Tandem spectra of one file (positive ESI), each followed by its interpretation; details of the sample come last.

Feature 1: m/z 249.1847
strong (>30%): 193.1225 [C12H17O2+ (piece *c1cc(C(C)=O)cc(C(C)(C)C)c1O)] 249.1850 [precursor]
medium (5-30%): 57.0707 [C4H9+ (piece *C(C)(C)C)] 95.0862 [C7H11+] 137.0600 [C8H9O2+]
weak (<5%): 68.0578 81.0705 [C6H9+] 135.1166 [C10H15+] 213.1256
Call: Likely 3',5'-Bis(tert-butyl)-4'-hydroxyacetophenone, CC(=O)c1cc(C(C)(C)C)c(O)c(C(C)(C)C)c1 (C16H24O2, [M+H]+). (p = 0.75). Eluted at 6.3 min.
Ranked candidates for C16H24O2 [M+H]+: 75% 3',5'-Bis(tert-butyl)-4'-hydroxyacetophenone, CC(=O)c1cc(C(C)(C)C)c(O)c(C(C)(C)C)c1 | 3% 1-(3,5-ditert-butyl-2-hydroxyphenyl)ethanone, CC(=O)c1cc(C(C)(C)C)cc(C(C)(C)C)c1O | 3% 7-tert-butyl-2,2,8-trimethyl-3,4-dihydrochromen-6-ol, Cc1c2c(cc(O)c1C(C)(C)C)CCC(C)(C)O2 | 19% none of these

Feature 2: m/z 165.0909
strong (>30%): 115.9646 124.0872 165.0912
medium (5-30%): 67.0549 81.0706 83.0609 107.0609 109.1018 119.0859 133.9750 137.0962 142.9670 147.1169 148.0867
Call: Likely formula C10H12O2 ([M+H]+, ion C10H13O2+). Eluted at 6.6 min.

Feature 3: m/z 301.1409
strong (>30%): 255.2113 301.1410 [precursor]
medium (5-30%): 105.0706 [C8H9+] 109.1016 [C8H13+] 121.1019 [C9H13+] 123.1173 [C9H15+] 131.0857 [C10H11+] 133.1015 [C10H13+] 135.1167 [C10H15+] 147.1170 [C11H15+] 173.1323 [C13H17+] 193.1215 217.1237 221.2087
Call: Likely formula C16H22O4 ([M+Na]+, ion C16H22NaO4+). (p = 0.73). Eluted at 6.7 min.
Ranked candidates for C16H22O4 [M+Na]+: 22% Dibutyl phthalate, CCCCOC(=O)c1ccccc1C(=O)OCCCC | 8% Diisobutyl phthalate, CC(C)COC(=O)c1ccccc1C(=O)OCC(C)C | 6% Dibutyl terephthalate, CCCCOC(=O)c1ccc(C(=O)OCCCC)cc1 | 64% none of these

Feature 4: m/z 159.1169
strong (>30%): 131.0857 [C10H11+] 159.1169 [precursor]
medium (5-30%): 90.9771 117.0701 [C9H9+] 117.9598 130.0778 [C10H10+•] 135.9706
weak (<5%): 55.9351 67.8857 76.9335 102.0922 128.9510 132.0891 146.9613
Call: Ion formula C12H15+; adduct and structure open. This scan alone may not settle the call. (p = 0.94). Eluted at 6.7 min.

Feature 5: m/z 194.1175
strong (>30%): 135.0441 [C8H7O2+] 194.1177 [precursor]
medium (5-30%): 58.0659 [C3H8N+]
weak (<5%): 95.0497 [C6H7O+] 107.0493 [C7H7O+] 129.8895 136.0474 138.0666
Call: Tentatively (4-carboxyphenyl)methyl-trimethylazanium, C[N+](C)(C)Cc1ccc(C(=O)O)cc1 (C11H16NO2, [M]+). (p = 0.57). Eluted at 6.4 min.
Ranked candidates for C11H16NO2 [M]+: 57% (4-carboxyphenyl)methyl-trimethylazanium, C[N+](C)(C)Cc1ccc(C(=O)O)cc1 | 6% (3-carboxyphenyl)methyl-trimethylazanium, C[N+](C)(C)Cc1cccc(C(=O)O)c1 | 37% none of these

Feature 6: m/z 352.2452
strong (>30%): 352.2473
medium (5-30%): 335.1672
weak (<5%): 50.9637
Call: Ion formula C18H35NNaO4+; adduct and structure open. This ion alone may not settle the call. Eluted at 6.5 min.

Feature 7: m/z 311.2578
strong (>30%): 67.0550 [C5H7+] 71.0863 [C5H11+] 81.0705 [C6H9+] 95.0860 [C7H11+] 99.0809 [C6H11O+] 121.1014 [C9H13+] 147.1168 [C11H15+] 261.2214 [C18H29O+] 279.2318 [C18H31O2+]
medium (5-30%): 69.0706 [C5H9+] 93.0704 [C7H9+] 107.0859 [C8H11+] 109.1015 [C8H13+] 139.1118 [C9H15O+]
Call: A weak lead: FA 18:2;O methyl ester, C19H34O3, [M+H]+. (p = 0.66). Eluted at 6.5 min.

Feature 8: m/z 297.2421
strong (>30%): 67.0550 [C5H7+] 69.0706 [C5H9+] 71.0863 [C5H11+] 81.0705 [C6H9+] 93.0704 [C7H9+] 95.0862 [C7H11+] 99.0809 [C6H11O+] 109.1016 [C8H13+] 121.1015 [C9H13+] 147.1169 [C11H15+] 279.2311 283.0313
medium (5-30%): 261.2211 [C18H29O+] 266.9996
Call: Ion formula C18H33O3+; adduct and structure open. (p = 1.00). Eluted at 6.7 min.

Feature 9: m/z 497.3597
strong (>30%): 497.3615 [precursor]
medium (5-30%): 329.2452 [C20H34NaO2+] 345.2397 [C20H34NaO3+]
weak (<5%): 107.0364 179.1956 192.1041 465.1176
Call: Ion formula probably C30H50NaO4+. This scan alone may not settle the call. (p = 0.86). Eluted at 6.4 min.
Ranked candidates for C30H50O4 [M+Na]+: 18% Bryodulcosigenin, CC(CCC(O)C(C)(C)O)C1CCC2(C)C3CC=C4C(CCC(O)C4(C)C)C3(C)C(=O)CC12C | 82% none of these

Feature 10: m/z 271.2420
strong (>30%): 271.2419 [precursor]
medium (5-30%): 95.0860 [C7H11+] 107.0860 [C8H11+] 109.1012 [C8H13+] 121.1016 [C9H13+] 133.1014 [C10H13+] 135.1169 [C10H15+] 147.0807 147.1168 [C11H15+] 161.1327 [C12H17+] 173.1326 [C13H17+] 201.1639 [C15H21+] 215.1797 [C16H23+] 229.1947 [C17H25+]
Call: Ion formula C20H31+; adduct and structure open. (p = 1.00). Eluted at 6.4 min.

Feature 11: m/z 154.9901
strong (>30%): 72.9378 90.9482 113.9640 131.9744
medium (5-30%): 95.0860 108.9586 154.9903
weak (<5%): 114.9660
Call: Likely inorganic or metal-containing ion. (p = 0.80). Eluted at 6.7 min.

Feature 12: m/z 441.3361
strong (>30%): 165.0911 [C10H13O2+]
medium (5-30%): 69.0706 [C5H9+] 81.0707 [C6H9+] 93.0703 [C7H9+] 95.0859 [C7H11+] 107.0862 [C8H11+] 109.1016 [C8H13+] 123.1171 [C9H15+] 135.1169 [C10H15+] 149.0961 [C10H13O+] 177.0906 [C11H13O2+] 203.1066 [C13H15O2+] 205.1223 [C13H17O2+] 441.3325 [precursor]
Call: [M+H]+ of C29H44O3; a weak lead is 13'-hydroxy-alpha-tocotrienol, CC(=CCCC(C)=CCCC(C)=CCCC1(C)CCc2c(C)c(O)c(C)c(C)c2O1)CO or something close to it. Likely class: Prenol lipids. (p = 0.51). Eluted at 6.7 min.
Ranked candidates for C29H44O3 [M+H]+: 34% 13'-hydroxy-alpha-tocotrienol, CC(=CCCC(C)=CCCC(C)=CCCC1(C)CCc2c(C)c(O)c(C)c(C)c2O1)CO | 6% Vatiquinone, CC(C)=CCCC(C)=CCCC(C)=CCCC(C)(O)CCC1=C(C)C(=O)C(C)=C(C)C1=O | 60% none of these

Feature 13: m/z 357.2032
strong (>30%): 357.2038 [precursor]
medium (5-30%): 81.0706 [C6H9+] 95.0860 [C7H11+] 121.1013 [C9H13+] 133.1016 [C10H13+] 135.1170 [C10H15+] 147.1168 [C11H15+] 191.1044 [C10H16NaO2+] 329.1728 [C18H26NaO4+]
weak (<5%): 93.0706 [C7H9+] 109.1018 [C8H13+] 119.0856 [C9H11+] 175.1492 [C13H19+] 207.8579
Call: Ion formula probably C20H30NaO4+. This scan alone may not settle the call. (p = 0.79). Eluted at 6.2 min.

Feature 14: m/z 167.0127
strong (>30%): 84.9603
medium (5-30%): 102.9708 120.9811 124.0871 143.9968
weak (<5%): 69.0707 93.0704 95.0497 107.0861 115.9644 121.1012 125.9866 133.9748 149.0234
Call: Likely inorganic or metal-containing ion. (p = 0.80). Eluted at 6.3 min.

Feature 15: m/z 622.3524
strong (>30%): 76.0223 [C2H6NS+] 81.0705 [C6H9+] 130.0502 [C5H8NO3+] 172.0607 [C7H10NO4+] 275.0698
medium (5-30%): 93.0702 [C7H9+] 95.0861 [C7H11+] 107.0858 [C8H11+] 109.1016 [C8H13+] 121.1016 [C9H13+] 162.0220 [C5H8NO3S+] 179.0486 229.0645 247.0744
Call: Likely formula C32H51N3O7S ([M+H]+, ion C32H52N3O7S+). (p = 0.77). Eluted at 6.6 min.
Ranked candidates for C32H51N3O7S [M+H]+: 8% CC(=O)NC(CCC(=O)NC(CS)C(=O)NCC(=O)OCC=C(C)CCC=C(C)CCC=C(C)CCC=C(C)C)C(=O)O (in silico) | 3% CC(=O)NC(CCC(=O)NC(CSCC=C(C)CCC=C(C)CCC=C(C)CCC=C(C)C)C(=O)NCC(=O)O)C(=O)O (in silico) | 89% none of these

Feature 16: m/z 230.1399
strong (>30%): 230.1402 [precursor]
medium (5-30%): 57.0705 [C4H9+] 148.0870 [C8H10N3+] 171.1163 187.1120
Call: Likely formula C12H15N5 ([M+H]+, ion C12H16N5+). This scan alone may not settle the call. (p = 0.90). Eluted at 6.3 min.
Ranked candidates for C12H15N5 [M+H]+: 44% Cc1cc(Nc2cc(C)nc(C)n2)nc(C)n1 | 3% Cc1cc(Nc2nc(C)cc(C)n2)nc(C)n1 (in silico) | 53% none of these

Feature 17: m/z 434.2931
strong (>30%): 120.0116 [C3H6NO2S+] 122.0273 [C3H8NO2S+] 179.0373 [C6H11O4S+] 196.0639 [C6H14NO4S+] 358.2412 [C19H36NO3S+]
medium (5-30%): 89.0062 [C3H5OS+] 95.0859 [C7H11+] 107.0164 [C3H7O2S+] 132.0480 [C5H10NOS+] 160.0428 [C6H10NO2S+] 178.0531 [C6H12NO3S+] 256.2635 [C16H34NO+] 313.2734 [C19H37O3+] 326.2690 [C19H36NO3+]
Call: [M+H]+ of C22H43NO5S; a weak lead is CCCCCCCCCCCCCCCC(=O)NC(CSCC(O)CO)C(=O)O or something close to it. (p = 0.51). Eluted at 6.7 min.
Ranked candidates for C22H43NO5S [M+H]+: 51% CCCCCCCCCCCCCCCC(=O)NC(CSCC(O)CO)C(=O)O | 9% CCCCCCCCCCCCCCCC(=O)NC(CSC(CO)CO)C(=O)O | 40% none of these

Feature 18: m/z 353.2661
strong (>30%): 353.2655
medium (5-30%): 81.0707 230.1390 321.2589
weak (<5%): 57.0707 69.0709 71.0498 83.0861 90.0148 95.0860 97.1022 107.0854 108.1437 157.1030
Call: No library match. Formula: undetermined. Small ions: 107.0854 C8H11+, 95.0860 C7H11+, 83.0861 C6H11+. Eluted at 6.7 min.

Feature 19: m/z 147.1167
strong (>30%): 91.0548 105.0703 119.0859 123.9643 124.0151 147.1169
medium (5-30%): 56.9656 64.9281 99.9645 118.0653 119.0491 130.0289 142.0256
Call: Ion formula probably C11H15+. Eluted at 6.3 min.

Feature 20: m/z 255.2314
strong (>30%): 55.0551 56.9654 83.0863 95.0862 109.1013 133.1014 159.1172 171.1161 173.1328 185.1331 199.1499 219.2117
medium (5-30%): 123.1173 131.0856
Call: Ion formula C16H31O2+; adduct and structure open. This scan alone may not settle the call. Eluted at 6.2 min.

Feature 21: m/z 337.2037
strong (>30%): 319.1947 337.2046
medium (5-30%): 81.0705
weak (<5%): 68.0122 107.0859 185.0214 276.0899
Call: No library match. Candidate ion formulas, none certain: C19H30ClN2O+ 0.57; C18H30N2O2P+ 0.13. If right, neutral C19H29ClN2O, [M+H]+. Under C19H30ClN2O+: main product ions: 319.1947 C19H28ClN2+, 107.0859 C8H11+, 81.0705 C6H9+. Neutral losses: H2O to 319.1947. Eluted at 6.5 min.

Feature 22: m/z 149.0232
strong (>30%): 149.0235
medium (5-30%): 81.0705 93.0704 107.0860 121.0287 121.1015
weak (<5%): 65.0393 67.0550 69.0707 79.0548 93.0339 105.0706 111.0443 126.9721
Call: Ion formula C8H5O3+; adduct and structure open. Eluted at 6.7 min.

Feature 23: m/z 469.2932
strong (>30%): 98.9845 [H4O4P+] 155.0106 [C3H8O5P+]
medium (5-30%): 57.0530 77.9485 81.0706 [C6H9+] 95.0862 [C7H11+] 142.9527 [C4O4P+] 174.9509 407.4484
Call: Likely the lipid LPG O-16:1 (C22H45O8P, [M+H]+). This scan alone may not settle the call. (p = 0.84). Eluted at 6.6 min.

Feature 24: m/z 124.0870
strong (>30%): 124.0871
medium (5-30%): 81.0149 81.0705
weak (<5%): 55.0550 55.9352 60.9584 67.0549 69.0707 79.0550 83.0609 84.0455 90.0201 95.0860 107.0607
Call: Ion formula C6H10N3+; adduct and structure open. Eluted at 6.3 min.

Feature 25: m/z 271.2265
strong (>30%): 81.0705 [C6H9+] 95.0862 [C7H11+] 107.0855 [C8H11+] 109.1016 [C8H13+] 133.1016 [C10H13+] 145.1018 [C11H13+] 147.0804 147.1169 [C11H15+] 149.1329 [C11H17+] 159.1177 185.1328 201.1638 [C15H21+] 215.1794 229.1967
Call: Ion formula C16H31O3+; adduct and structure open. (p = 0.98). Eluted at 6.4 min.

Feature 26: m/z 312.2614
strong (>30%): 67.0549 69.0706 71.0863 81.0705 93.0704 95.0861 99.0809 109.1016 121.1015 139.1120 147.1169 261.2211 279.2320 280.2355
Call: A weak lead: FA 18:2;O methyl ester, C19H34O3, [M+H]+. The selected precursor is its M+1 isotope peak. (p = 0.50). Eluted at 6.6 min.

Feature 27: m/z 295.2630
strong (>30%): 67.0550 [C5H7+] 69.0706 [C5H9+] 81.0705 [C6H9+] 83.0861 [C6H11+] 95.0860 [C7H11+] 97.1017 [C7H13+] 109.1015 [C8H13+] 119.0858 [C9H11+] 121.1013 [C9H13+] 133.1013 [C10H13+] 135.1169 [C10H15+] 149.1325 [C11H17+] 245.2263 [C18H29+] 263.2368 [C18H31O+]
Call: A weak lead: FA 18:1;O methyl ester, C19H36O3, [M+H-H2O]+. (p = 0.66). Eluted at 6.2 min.

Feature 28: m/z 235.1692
strong (>30%): 217.1591 [C15H21O+] 235.1691 [precursor]
medium (5-30%): 57.0707 [C4H9+] 81.0707 [C6H9+] 90.9744 95.0863 [C7H11+] 109.1014 [C8H13+] 119.0857 [C9H11+] 133.1020 [C10H13+] 156.2025 189.0437 213.0799 231.0910
Call: [M+H]+ of C15H22O2; a weak lead is Valerenic acid, CC(=CC1CCC(C)C2CCC(C)=C12)C(=O)O or something close to it. (p = 0.53). Eluted at 6.5 min.
Ranked candidates for C15H22O2 [M+H]+: 40% Valerenic acid, CC(=CC1CCC(C)C2CCC(C)=C12)C(=O)O | 60% none of these

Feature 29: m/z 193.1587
strong (>30%): 95.0862 [C7H11+] 135.0443 147.1169 [C11H15+] 175.1478 [C13H19+] 193.1588 [precursor]
medium (5-30%): 58.0659 81.0703 [C6H9+] 93.0703 [C7H9+] 105.0702 [C8H9+] 107.0856 [C8H11+] 109.1017 [C8H13+] 119.0859 [C9H11+] 133.1014 [C10H13+] 149.1323 [C11H17+]
Call: Likely formula C13H20O ([M+H]+, ion C13H21O+). (p = 0.81). Eluted at 6.5 min.

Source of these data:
Sample origin: Rattus norvegicus
Mass spectrometer: Q Exactive
Preparation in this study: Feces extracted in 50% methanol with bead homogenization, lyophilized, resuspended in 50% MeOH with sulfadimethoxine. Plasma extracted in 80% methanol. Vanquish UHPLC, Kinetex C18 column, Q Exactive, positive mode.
Latitude and longitude as deposited: 42.06 N, 87.67 W
Material: feces
Method: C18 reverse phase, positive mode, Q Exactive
Time: time point 2
Extract: methanol-water methanol-water (1:1)
Treatment: prebiotic diet (GOS and polydextrose)
Strain: Sprague Dawley
Study: ONR Primary - Stool and Plasma
